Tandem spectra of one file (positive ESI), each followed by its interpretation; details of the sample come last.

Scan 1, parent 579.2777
70.0655 100 (C4H8N+); 86.0965 100 (C5H12N+); 72.0811 67 (C4H10N+); 84.0809 66 (C5H10N+); 129.1025 62 (C6H13N2O+); 120.0811 62 (C8H10N+); 136.0760 57 (C8H10NO+); 159.0918 52 (C10H11N2+); 159.1129 43 (C7H15N2O2+); 84.0446 33 (C4H6NO+); 187.1081 31 (C8H15N2O3+); 74.0603 26 (C3H8NO+); 101.0711 25 (C4H9N2O+); 288.1352 24 (C15H18N3O3+); 110.0714 24 (C5H8N3+); 116.0708 22 (C5H10NO2+); 275.1027 20 (C14H15N2O4+); 260.1400 20 (C14H18N3O2+)
Assignment: Ion formula probably C26H39N6O9+. This ion alone may not settle the call. (p = 0.71). Elutes at 2.4 min.

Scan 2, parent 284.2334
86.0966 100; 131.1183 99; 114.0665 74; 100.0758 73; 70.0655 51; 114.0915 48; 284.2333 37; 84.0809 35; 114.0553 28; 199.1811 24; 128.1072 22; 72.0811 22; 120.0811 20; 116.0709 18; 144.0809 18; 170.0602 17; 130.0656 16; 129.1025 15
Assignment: Ranked ion formulas (unconfirmed): C15H30N3O2+ 0.61. Top candidate: [M+H]+ of C15H29N3O2. Assuming C15H30N3O2+: peaks explained: 199.1811 C11H23N2O+, 144.0809 C10H10N+, 131.1183 C6H15N2O+, 130.0656 C9H8N+, 129.1025 C6H13N2O+, 128.1072 C7H14NO+, 120.0811 C8H10N+, 114.0915 C6H12NO+, 114.0665 C4H8N3O+, 114.0553 C5H8NO2+, 100.0758 C5H10NO+, 86.0966 C5H12N+, 84.0809 C5H10N+, 72.0811 C4H10N+, 70.0655 C4H8N+. Elutes at 2.4 min.

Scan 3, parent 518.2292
229.1548 100 (C11H21N2O3+); 70.0655 97 (C4H8N+); 86.0965 38 (C5H12N+); 309.1447 20 (C15H21N2O5+); 176.0379 18 (C6H10NO3S+); 175.0539 17; 84.0445 16 (C4H6NO+); 272.0701 15 (C10H14N3O4S+); 72.0811 15 (C4H10N+); 84.0809 12 (C5H10N+); 111.0555 12 (C5H7N2O+); 290.0805 11 (C10H16N3O5S+); 87.0554 10 (C3H7N2O+); 230.1587 10; 129.1025 9 (C6H13N2O+); 120.0810 8 (C8H10N+); 279.1343 7 (C14H19N2O4+); 143.1183 7 (C7H15N2O+)
Assignment: Ion C21H36N5O8S+, likely [M+H]+ of C21H35N5O8S; structure open. (p = 0.73). Elutes at 2.5 min.

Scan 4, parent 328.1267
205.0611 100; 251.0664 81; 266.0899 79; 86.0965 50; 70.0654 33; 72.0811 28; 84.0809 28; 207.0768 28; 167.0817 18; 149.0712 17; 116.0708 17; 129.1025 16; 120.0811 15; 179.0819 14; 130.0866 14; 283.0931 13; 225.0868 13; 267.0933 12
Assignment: Low-mass fragments fit 167.0817 C8H11N2O2+, 130.0866 C6H12NO2+, 129.1025 C6H13N2O+, 120.0811 C8H10N+, 116.0708 C5H10NO2+, 86.0965 C5H12N+, 84.0809 C5H10N+, 72.0811 C4H10N+, 70.0654 C4H8N+. Possible markers: 120.0811 (phenylalanine immonium), 86.0965 (leucine or isoleucine immonium), 84.0809 (lysine or pipecolate immonium). Elutes at 2.5 min.

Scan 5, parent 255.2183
255.2181 100 (precursor); 128.1073 40 (C7H14NO+); 170.1290 36 (C8H16N3O+ loss of C5H11N); 127.1233 22 (C7H15N2+); 145.1339 18 (C7H17N2O+); 164.1072 15; 210.1129 14; 187.1557 14 (C8H19N4O+ loss of C5H8); 238.1551 13; 69.0703 10 (C5H9+); 86.0966 8 (C5H12N+); 150.0916 7; 72.0811 6 (C4H10N+); 192.1023 5; 214.1076 5; 70.0655 5 (C4H8N+); 180.1021 5; 115.0869 4 (C5H11N2O+)
Assignment: Ion C13H27N4O+, likely [M+H]+ of C13H26N4O; structure open. (p = 0.78). Elutes at 2.5 min.

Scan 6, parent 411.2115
86.0966 100 (C5H12N+); 70.0655 78 (C4H8N+); 120.0811 46 (C8H10N+); 84.0809 43 (C5H10N+); 72.0811 35 (C4H10N+); 357.1812 32 (C20H25N2O4+ loss of 3 H2O); 170.0927 27; 104.0530 27; 116.0709 25 (C5H10NO2+); 56.0500 23 (C3H6N+); 129.1026 23 (C6H13N2O+); 229.1547 23 (C11H21N2O3+); 218.0959 17 (C16H12N+); 136.0762 16 (C8H10NO+); 110.0714 15; 235.1084 14 (C12H15N2O3+); 164.1071 14 (C10H14NO+); 84.0446 14 (C4H6NO+)
Assignment: Ion C20H31N2O7+, likely [M+H]+ of C20H30N2O7; structure open. (p = 0.73). Elutes at 2.6 min.

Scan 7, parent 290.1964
146.0603 100 (C9H8NO+); 86.0966 69 (C5H12N+); 230.1753 68 (C12H24NO3+ loss of C2H4O2); 84.0809 66 (C5H10N+); 183.0881 55; 290.1968 43 (precursor); 198.0920 42; 70.0654 41 (C4H8N+); 120.0809 39 (C8H10N+); 272.1857 33 (C14H26NO4+ loss of H2O); 134.0815 32 (C5H12NO3+); 244.0971 32; 272.0911 31; 139.0393 29 (C7H7O3+); 166.0866 28; 274.1080 26; 72.0811 26 (C4H10N+); 123.0444 25 (C7H7O2+)
Assignment: Ion formula probably C14H28NO5+. (p = 0.80). Elutes at 2.6 min.

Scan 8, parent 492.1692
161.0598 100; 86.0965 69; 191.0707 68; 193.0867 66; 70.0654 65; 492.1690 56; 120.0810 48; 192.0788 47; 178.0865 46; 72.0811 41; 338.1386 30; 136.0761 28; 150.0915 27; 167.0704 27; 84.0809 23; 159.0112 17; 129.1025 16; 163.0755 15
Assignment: Low-mass fragments fit 150.0915 C9H12NO+, 136.0761 C8H10NO+, 129.1025 C6H13N2O+, 120.0810 C8H10N+, 86.0965 C5H12N+, 84.0809 C5H10N+, 72.0811 C4H10N+, 70.0654 C4H8N+. Possible markers: 136.0761 (tyrosine immonium), 120.0810 (phenylalanine immonium), 86.0965 (leucine or isoleucine immonium). Ranked ion formulas (unconfirmed): C24H30NO8S+ 0.44. Elutes at 2.7 min.

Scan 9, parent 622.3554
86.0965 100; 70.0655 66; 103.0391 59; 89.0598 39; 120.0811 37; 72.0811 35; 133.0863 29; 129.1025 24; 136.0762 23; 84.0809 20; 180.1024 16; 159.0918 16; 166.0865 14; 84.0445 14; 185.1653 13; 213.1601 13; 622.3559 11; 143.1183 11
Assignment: Ranked ion formulas (unconfirmed): C28H52N3O12+ 0.75. Assuming C28H52N3O12+: peaks explained: 213.1601 C11H21N2O2+, 185.1653 C10H21N2O+, 180.1024 C10H14NO2+, 166.0865 C9H12NO2+, 159.0918 C10H11N2+, 143.1183 C7H15N2O+, 136.0762 C8H10NO+, 133.0863 C6H13O3+, 129.1025 C6H13N2O+, 120.0811 C8H10N+, 103.0391 C4H7O3+, 89.0598 C4H9O2+, 86.0965 C5H12N+, 84.0809 C5H10N+, 84.0445 C4H6NO+, 72.0811 C4H10N+, 70.0655 C4H8N+. Elutes at 2.8 min.

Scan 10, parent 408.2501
120.0810 100 (C8H10N+); 86.0966 71 (C5H12N+); 136.0761 49 (C8H10NO+); 249.1600 29 (C14H21N2O2+); 249.1237 25 (C13H17N2O3+); 70.0655 19 (C4H8N+); 72.0811 17 (C4H10N+); 233.1651 17 (C14H21N2O+); 116.0708 15 (C5H10NO2+); 129.1025 12 (C6H13N2O+); 277.1183 10 (C14H17N2O4+); 132.1022 10 (C6H14NO2+); 285.1264 10; 84.0809 10 (C5H10N+); 128.1074 9 (C7H14NO+); 180.1024 8 (C10H14NO2+); 243.1344 8 (C11H19N2O4+); 197.1288 6 (C10H17N2O2+)
Assignment: [M+H]+ of C21H33N3O5; a weak lead is Tyr-Leu-Ile, CCC(C)C(NC(=O)C(CC(C)C)NC(=O)C(N)Cc1ccc(O)cc1)C(=O)O or something close to it. (p = 0.52). Elutes at 2.9 min.

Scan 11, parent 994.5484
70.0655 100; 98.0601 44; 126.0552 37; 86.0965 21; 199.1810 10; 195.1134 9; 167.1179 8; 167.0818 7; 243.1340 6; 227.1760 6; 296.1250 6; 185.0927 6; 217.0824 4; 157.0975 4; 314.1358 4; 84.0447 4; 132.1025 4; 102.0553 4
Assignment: Low-mass fragments fit 167.1179 C9H15N2O+, 167.0818 C8H11N2O2+, 126.0552 C6H8NO2+, 98.0601 C5H8NO+, 86.0965 C5H12N+, 70.0655 C4H8N+. Possible markers: 86.0965 (leucine or isoleucine immonium), 70.0655 (proline immonium). Elutes at 2.9 min.

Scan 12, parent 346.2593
346.2590 100 (precursor); 86.0965 44 (C5H12N+); 173.1286 42; 284.2584 33 (C17H34NO2+ loss of CH2O3); 146.1178 25 (C7H16NO2+); 300.2534 16 (C17H34NO3+ loss of CH2O2); 72.0811 11 (C4H10N+); 201.1236 10; 84.0809 9 (C5H10N+); 81.0700 7 (C6H9+); 180.1019 7 (C10H14NO2+); 120.0810 7 (C8H10N+); 147.0443 6 (C9H7O2+); 328.2481 6 (C18H34NO4+ loss of H2O); 95.0856 6 (C7H11+); 70.0655 6 (C4H8N+); 285.2620 6; 302.1778 5
Assignment: Ion formula probably C18H36NO5+. (p = 0.89). Elutes at 2.9 min.

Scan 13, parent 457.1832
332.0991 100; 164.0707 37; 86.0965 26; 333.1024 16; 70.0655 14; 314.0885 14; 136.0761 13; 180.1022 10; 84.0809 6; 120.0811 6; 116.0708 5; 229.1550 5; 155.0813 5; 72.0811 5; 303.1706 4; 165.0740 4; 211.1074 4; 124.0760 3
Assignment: Low-mass fragments fit 136.0761 C8H10NO+, 120.0811 C8H10N+, 116.0708 C5H10NO2+, 86.0965 C5H12N+, 84.0809 C5H10N+, 70.0655 C4H8N+. Possible markers: 86.0965 (leucine or isoleucine immonium). Ranked ion formulas (unconfirmed): C21H33N2O5S2+ 0.13. Elutes at 3.0 min.

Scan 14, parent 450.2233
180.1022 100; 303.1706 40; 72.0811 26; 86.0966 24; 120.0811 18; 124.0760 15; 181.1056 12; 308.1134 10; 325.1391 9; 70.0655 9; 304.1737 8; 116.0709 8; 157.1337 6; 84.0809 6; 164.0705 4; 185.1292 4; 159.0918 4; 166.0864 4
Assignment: Ranked ion formulas (unconfirmed): C22H32N3O7+ 0.60. Top candidate: [M+H]+ of C22H31N3O7. Assuming C22H32N3O7+: peaks explained: 325.1391 C15H21N2O6+, 308.1134 C15H18NO6+, 303.1706 C17H23N2O3+, 180.1022 C10H14NO2+, 164.0705 C9H10NO2+, 157.1337 C8H17N2O+, 124.0760 C7H10NO+, 120.0811 C8H10N+, 116.0709 C5H10NO2+, 86.0966 C5H12N+, 84.0809 C5H10N+, 72.0811 C4H10N+, 70.0655 C4H8N+. Elutes at 3.0 min.

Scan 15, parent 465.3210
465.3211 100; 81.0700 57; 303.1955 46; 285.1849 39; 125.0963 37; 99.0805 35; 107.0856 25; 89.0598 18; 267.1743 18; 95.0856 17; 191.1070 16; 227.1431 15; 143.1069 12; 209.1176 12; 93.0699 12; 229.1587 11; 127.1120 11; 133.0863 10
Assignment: Low-mass fragments fit 143.1069 C8H15O2+, 133.0863 C6H13O3+, 127.1120 C8H15O+, 125.0963 C8H13O+, 107.0856 C8H11+, 99.0805 C6H11O+, 95.0856 C7H11+, 93.0699 C7H9+, 89.0598 C4H9O2+, 81.0700 C6H9+. Possible markers: 133.0863 (polyethylene glycol unit), 89.0598 (polyethylene glycol unit). Elutes at 3.0 min.

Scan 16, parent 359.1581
359.1579 100 (precursor); 204.0635 63 (C9H11NNaO3+); 206.0427 10 (C8H9NNaO4+); 86.0965 9 (C5H12N+); 126.0916 7 (C7H12NO+); 84.0809 6 (C5H10N+); 205.0667 5; 124.0759 3 (C7H10NO+); 327.1315 3 (C16H20N2NaO4+ loss of CH4O); 148.1123 3 (C10H14N+); 221.0660 3; 314.1594 3; 81.0700 3 (C6H9+); 125.0837 2; 146.0575 2; 114.1280 2; 95.0856 2; 83.0857 2
Assignment: Ion formula probably C17H24N2NaO5+. (p = 0.59). Elutes at 3.1 min.

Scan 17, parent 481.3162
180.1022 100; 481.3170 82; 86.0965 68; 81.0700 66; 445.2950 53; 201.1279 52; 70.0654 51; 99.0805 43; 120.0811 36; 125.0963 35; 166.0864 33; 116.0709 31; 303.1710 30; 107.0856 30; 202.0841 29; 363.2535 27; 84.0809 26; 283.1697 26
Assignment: Neutral losses: 2 H2O to 445.2950. Low-mass fragments fit 125.0963 C8H13O+, 120.0811 C8H10N+, 116.0709 C5H10NO2+, 107.0856 C8H11+, 99.0805 C6H11O+, 86.0965 C5H12N+, 84.0809 C5H10N+, 81.0700 C6H9+, 70.0654 C4H8N+. Possible markers: 120.0811 (phenylalanine immonium), 86.0965 (leucine or isoleucine immonium), 84.0809 (lysine or pipecolate immonium). Elutes at 3.1 min.

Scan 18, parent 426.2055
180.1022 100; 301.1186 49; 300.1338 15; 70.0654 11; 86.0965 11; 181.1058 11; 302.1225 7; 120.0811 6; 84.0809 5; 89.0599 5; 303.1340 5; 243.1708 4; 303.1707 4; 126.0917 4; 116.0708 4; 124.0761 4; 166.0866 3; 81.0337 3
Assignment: Low-mass fragments fit 120.0811 C8H10N+, 86.0965 C5H12N+, 84.0809 C5H10N+, 70.0654 C4H8N+. Ranked ion formulas (unconfirmed): C20H32N3O5S+ 0.20. Elutes at 3.1 min.

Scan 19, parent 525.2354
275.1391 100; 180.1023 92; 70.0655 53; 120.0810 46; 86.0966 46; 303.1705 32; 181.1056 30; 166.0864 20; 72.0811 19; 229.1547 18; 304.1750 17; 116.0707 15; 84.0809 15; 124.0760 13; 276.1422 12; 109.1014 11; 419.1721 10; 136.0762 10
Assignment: Low-mass fragments fit 136.0762 C8H10NO+, 124.0760 C7H10NO+, 120.0810 C8H10N+, 116.0707 C5H10NO2+, 109.1014 C8H13+, 86.0966 C5H12N+, 84.0809 C5H10N+, 72.0811 C4H10N+, 70.0655 C4H8N+. Possible markers: 120.0810 (phenylalanine immonium), 86.0966 (leucine or isoleucine immonium), 70.0655 (proline immonium). Ranked ion formulas (unconfirmed): C27H33N4O7+ 0.09. Elutes at 3.1 min.

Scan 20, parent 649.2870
166.0865 100 (C9H12NO2+); 89.0598 49; 299.1393 41 (C17H19N2O3+); 315.1342 28 (C17H19N2O4+); 325.1185 27 (C18H17N2O4+); 133.0863 25; 337.1186 23 (C19H17N2O4+); 124.0760 23 (C7H10NO+); 297.1236 19 (C17H17N2O3+); 138.0918 18 (C8H12NO+); 464.2182 18 (C26H30N3O5+); 307.1656 16 (C16H23N2O4+); 146.0603 16 (C9H8NO+); 136.0761 15 (C8H10NO+); 311.1391 13 (C18H19N2O3+); 190.0503 12 (C10H8NO3+); 87.0442 11 (C4H7O2+); 273.1235 11 (C15H17N2O3+)
Assignment: Ion C34H41N4O9+, likely [M+H]+ of C34H40N4O9; structure open. Likely class: Tetrapyrroles and derivatives. (p = 0.85). Elutes at 3.2 min.
Structure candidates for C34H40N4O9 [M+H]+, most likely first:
  CC1=C(CCO)C(=O)NC1Cc1[nH]c(C2c3[nH]c(Cc4[nH]c(C=O)c(C)c4CCO)c(C)c3C(=O)C2C(=O)O)c(CCC(=O)O)c1C (in silico) (0.17)
  none of these (0.83)

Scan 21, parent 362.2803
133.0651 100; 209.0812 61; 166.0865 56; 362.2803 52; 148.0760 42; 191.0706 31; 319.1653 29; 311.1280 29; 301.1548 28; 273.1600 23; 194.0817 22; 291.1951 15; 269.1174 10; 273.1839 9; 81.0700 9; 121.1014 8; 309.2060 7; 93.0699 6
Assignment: Low-mass fragments fit 121.1014 C9H13+, 93.0699 C7H9+, 81.0700 C6H9+. Elutes at 3.2 min.

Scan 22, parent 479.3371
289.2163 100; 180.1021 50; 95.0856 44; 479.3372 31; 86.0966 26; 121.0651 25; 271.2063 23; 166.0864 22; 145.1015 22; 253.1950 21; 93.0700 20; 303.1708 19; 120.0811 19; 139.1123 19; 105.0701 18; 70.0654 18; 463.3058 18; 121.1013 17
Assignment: Low-mass fragments fit 145.1015 C11H13+, 139.1123 C9H15O+, 121.1013 C9H13+, 121.0651 C8H9O+, 120.0811 C8H10N+, 105.0701 C8H9+, 95.0856 C7H11+, 93.0700 C7H9+, 86.0966 C5H12N+, 70.0654 C4H8N+. Possible markers: 120.0811 (phenylalanine immonium), 86.0966 (leucine or isoleucine immonium), 70.0654 (proline immonium). Elutes at 3.3 min.

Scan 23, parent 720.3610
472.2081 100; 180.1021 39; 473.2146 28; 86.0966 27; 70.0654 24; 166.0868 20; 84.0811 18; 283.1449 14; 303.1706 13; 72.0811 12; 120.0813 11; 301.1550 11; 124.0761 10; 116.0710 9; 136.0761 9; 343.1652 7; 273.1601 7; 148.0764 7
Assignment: Low-mass fragments fit 166.0868 C9H12NO2+, 136.0761 C8H10NO+, 124.0761 C7H10NO+, 120.0813 C8H10N+, 116.0710 C5H10NO2+, 86.0966 C5H12N+, 84.0811 C5H10N+, 72.0811 C4H10N+, 70.0654 C4H8N+. Possible markers: 86.0966 (leucine or isoleucine immonium), 84.0811 (lysine or pipecolate immonium), 70.0654 (proline immonium). Elutes at 3.3 min.

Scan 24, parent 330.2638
330.2640 100 (precursor); 294.2430 12 (C18H32NO2+ loss of 2 H2O); 133.0651 12 (C9H9O+); 297.1122 5; 315.1230 3; 312.2531 2 (C18H34NO3+ loss of H2O); 123.0443 2 (C7H7O2+); 81.0701 2 (C6H9+); 107.0493 2 (C7H7O+); 295.2462 2; 268.2273 2 (C16H30NO2+ loss of C2H6O2); 149.0599 2 (C9H9O2+); 279.1015 2; 95.0855 2 (C7H11+); 165.0547 1; 276.2327 1 (C18H30NO+ loss of 3 H2O); 71.0859 1 (C5H11+); 125.0963 1 (C8H13O+)
Assignment: Ion formula probably C18H36NO4+. (p = 0.65). Elutes at 3.3 min.
Structure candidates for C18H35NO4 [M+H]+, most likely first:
  CC1NC(CCCCCCCCCC(O)CC(=O)O)CCC1O (0.06)
  CC(O)C1CCC(CCCCCCCCCC(O)CC(=O)O)N1 (0.04)
  none of these (0.90)

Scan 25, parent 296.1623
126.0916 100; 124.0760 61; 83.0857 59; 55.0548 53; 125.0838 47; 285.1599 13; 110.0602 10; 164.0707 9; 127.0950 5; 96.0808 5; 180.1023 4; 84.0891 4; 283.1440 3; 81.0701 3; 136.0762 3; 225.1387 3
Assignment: Ranked ion formulas (unconfirmed): C12H27NO5P+ 0.58. Top candidate: [M+H]+ of C12H26NO5P. Assuming C12H27NO5P+: assigned ions: 180.1023 C10H14NO2+, 164.0707 C9H10NO2+, 126.0916 C7H12NO+, 124.0760 C7H10NO+, 110.0602 C6H8NO+, 96.0808 C6H10N+, 83.0857 C6H11+, 55.0548 C4H7+. Elutes at 3.3 min.

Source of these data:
Sample origin: Homo sapiens
Acquired on: Q Exactive
Preparation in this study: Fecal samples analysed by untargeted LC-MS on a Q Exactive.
Material: feces
Clinical group: inflammatory bowel disease
Study: IBD Stool Samples Metabolomics
Tags: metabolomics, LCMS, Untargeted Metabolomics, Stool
